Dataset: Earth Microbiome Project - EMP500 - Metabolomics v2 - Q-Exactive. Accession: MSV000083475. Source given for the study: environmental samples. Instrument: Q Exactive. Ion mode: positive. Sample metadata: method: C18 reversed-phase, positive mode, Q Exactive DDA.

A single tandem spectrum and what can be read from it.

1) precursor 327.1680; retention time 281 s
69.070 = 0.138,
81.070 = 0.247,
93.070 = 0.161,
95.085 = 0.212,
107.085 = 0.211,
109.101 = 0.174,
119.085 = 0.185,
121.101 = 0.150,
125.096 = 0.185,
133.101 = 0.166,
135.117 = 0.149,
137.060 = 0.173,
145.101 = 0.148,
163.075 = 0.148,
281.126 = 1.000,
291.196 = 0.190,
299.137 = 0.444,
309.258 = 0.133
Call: Mass differences fit C2H4 to 299.137, C2H6O to 281.126. Low-mass fragments fit 145.101 C11H13+, 137.060 C8H9O2+, 135.117 C10H15+, 133.101 C10H13+, 125.096 C8H13O+, 121.101 C9H13+, 119.085 C9H11+, 109.101 C8H13+, 107.085 C8H11+, 95.085 C7H11+, 93.070 C7H9+, 81.070 C6H9+, 69.070 C5H9+.
